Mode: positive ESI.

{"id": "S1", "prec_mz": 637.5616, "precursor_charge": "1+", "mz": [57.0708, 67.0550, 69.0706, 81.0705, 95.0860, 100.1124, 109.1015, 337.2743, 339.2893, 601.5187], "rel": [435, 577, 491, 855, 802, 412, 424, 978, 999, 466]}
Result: Small ions: 109.1015 C8H13+, 100.1124 C6H14N+, 95.0860 C7H11+, 81.0705 C6H9+, 69.0706 C5H9+, 67.0550 C5H7+. Retention time: 15.7 min.

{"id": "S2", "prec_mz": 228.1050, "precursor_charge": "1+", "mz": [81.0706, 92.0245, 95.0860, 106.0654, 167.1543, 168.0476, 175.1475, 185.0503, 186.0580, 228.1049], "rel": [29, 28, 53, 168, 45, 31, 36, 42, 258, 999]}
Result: Precursor loses C3H6 to 186.0580. Small ions: 106.0654 C7H8N+, 95.0860 C7H11+, 81.0706 C6H9+. Retention time: 17.1 min.

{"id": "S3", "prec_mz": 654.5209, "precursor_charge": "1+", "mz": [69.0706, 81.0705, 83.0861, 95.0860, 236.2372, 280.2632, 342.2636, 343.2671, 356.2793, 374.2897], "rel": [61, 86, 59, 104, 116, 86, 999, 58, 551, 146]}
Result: Small ions: 95.0860 C7H11+, 83.0861 C6H11+, 81.0705 C6H9+, 69.0706 C5H9+. Retention time: 15.7 min.

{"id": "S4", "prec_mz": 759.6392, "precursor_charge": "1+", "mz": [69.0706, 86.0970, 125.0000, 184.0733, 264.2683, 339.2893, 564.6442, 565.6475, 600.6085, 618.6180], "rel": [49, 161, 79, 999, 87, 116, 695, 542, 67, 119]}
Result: Ion formula C43H88N2O6P+; adduct and structure open. Retention time: 16.3 min.

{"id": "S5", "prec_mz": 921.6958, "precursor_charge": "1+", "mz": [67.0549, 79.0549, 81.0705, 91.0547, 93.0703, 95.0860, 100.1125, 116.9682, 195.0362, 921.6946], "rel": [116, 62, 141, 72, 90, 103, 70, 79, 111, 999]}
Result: Best ion formula, uncertain: C59H94NaO6+. Retention time: 17.3 min.
Peak assignments: m/z 921.6946 C59H94NaO6+ precursor; m/z 95.0860 C7H11+; m/z 93.0703 C7H9+; m/z 91.0547 C7H7+; m/z 81.0705 C6H9+; m/z 79.0549 C6H7+; m/z 67.0549 C5H7+

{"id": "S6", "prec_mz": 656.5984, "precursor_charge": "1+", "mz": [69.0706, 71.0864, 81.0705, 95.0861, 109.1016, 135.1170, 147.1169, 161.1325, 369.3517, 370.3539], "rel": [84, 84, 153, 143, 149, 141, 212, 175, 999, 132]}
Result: Tentative formulas, best first: C43H78NO3+ (80% of fragment height). Assuming C43H78NO3+: fragment formulas: 369.3517 C27H45+, 161.1325 C12H17+, 147.1169 C11H15+, 135.1170 C10H15+, 109.1016 C8H13+, 95.0861 C7H11+, 81.0705 C6H9+, 71.0864 C5H11+, 69.0706 C5H9+. Retention time: 17.4 min.

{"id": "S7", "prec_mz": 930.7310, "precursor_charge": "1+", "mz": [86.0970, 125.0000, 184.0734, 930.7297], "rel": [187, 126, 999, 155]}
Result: Probably PC O-48:7, C56H100NO7P, as [M+H]+. Estimated probability 0.82. Retention time: 16.5 min.
Peak assignments: m/z 930.7297 C56H101NO7P+ precursor; m/z 184.0734 C5H15NO4P+; m/z 125.0000 C2H6O4P+; m/z 86.0970 C5H12N+

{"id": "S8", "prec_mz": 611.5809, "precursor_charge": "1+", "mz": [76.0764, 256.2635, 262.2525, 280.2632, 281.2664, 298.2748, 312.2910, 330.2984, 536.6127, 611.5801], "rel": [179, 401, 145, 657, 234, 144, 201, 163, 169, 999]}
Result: Small ions: 76.0764 C3H10NO+. Retention time: 15.8 min.

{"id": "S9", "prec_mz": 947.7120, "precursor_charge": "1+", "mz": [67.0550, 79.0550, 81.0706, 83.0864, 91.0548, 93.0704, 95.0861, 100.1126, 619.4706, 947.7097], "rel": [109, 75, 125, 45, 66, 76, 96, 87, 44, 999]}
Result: Best ion formula, uncertain: C61H96NaO6+. Estimated probability 0.54. Retention time: 17.4 min.
Peak assignments: m/z 947.7097 C61H96NaO6+ precursor; m/z 619.4706 C39H64NaO4+; m/z 95.0861 C7H11+; m/z 93.0704 C7H9+; m/z 91.0548 C7H7+; m/z 83.0864 C6H11+; m/z 81.0706 C6H9+; m/z 79.0550 C6H7+; m/z 67.0550 C5H7+

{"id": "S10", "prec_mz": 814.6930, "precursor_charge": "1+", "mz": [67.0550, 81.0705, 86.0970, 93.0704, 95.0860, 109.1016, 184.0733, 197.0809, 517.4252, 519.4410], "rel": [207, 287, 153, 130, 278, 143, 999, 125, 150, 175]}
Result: Small ions: 109.1016 C8H13+, 95.0860 C7H11+, 93.0704 C7H9+, 86.0970 C5H12N+, 81.0705 C6H9+, 67.0550 C5H7+. Retention time: 17.3 min.

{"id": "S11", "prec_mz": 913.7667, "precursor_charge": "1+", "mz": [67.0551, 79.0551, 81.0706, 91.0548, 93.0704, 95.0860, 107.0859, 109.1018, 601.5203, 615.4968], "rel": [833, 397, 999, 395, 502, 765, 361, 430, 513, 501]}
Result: Best ion formula, uncertain: C57H102NO7+. Retention time: 17.0 min.

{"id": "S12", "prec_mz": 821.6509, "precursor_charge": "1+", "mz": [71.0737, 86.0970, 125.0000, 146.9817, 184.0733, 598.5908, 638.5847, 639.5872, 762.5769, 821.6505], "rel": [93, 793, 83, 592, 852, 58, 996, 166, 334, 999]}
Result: Ion formula C46H91N2NaO6P+; adduct and structure open. Likely class: Sphingolipids. Estimated probability 0.99. Retention time: 15.6 min.
Peak assignments: m/z 821.6505 C46H91N2NaO6P+ precursor; m/z 598.5908 C39H77NNaO+; m/z 146.9817 C2H5NaO4P+; m/z 86.0970 C5H12N+

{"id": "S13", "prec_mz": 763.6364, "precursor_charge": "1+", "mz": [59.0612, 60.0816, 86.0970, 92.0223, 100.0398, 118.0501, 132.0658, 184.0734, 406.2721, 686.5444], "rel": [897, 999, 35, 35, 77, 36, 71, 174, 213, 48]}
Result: Small ions: 132.0658 C5H10NO3+, 100.0398 C4H6NO2+. Retention time: 16.4 min.

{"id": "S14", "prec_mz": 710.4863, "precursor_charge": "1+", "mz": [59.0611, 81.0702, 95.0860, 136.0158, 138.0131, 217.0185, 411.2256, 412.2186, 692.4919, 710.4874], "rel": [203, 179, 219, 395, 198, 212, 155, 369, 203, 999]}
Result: Small ions: 95.0860 C7H11+, 81.0702 C6H9+, 59.0611 C2H7N2+. Retention time: 16.6 min.

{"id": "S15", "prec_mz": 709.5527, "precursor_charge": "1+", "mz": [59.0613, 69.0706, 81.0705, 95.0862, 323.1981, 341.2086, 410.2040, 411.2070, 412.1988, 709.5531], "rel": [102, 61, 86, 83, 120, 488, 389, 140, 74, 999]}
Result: Small ions: 95.0862 C7H11+, 81.0705 C6H9+, 69.0706 C5H9+. Retention time: 16.8 min.

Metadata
Source: Homo sapiens
MS platform: Q-Exactive MS
Study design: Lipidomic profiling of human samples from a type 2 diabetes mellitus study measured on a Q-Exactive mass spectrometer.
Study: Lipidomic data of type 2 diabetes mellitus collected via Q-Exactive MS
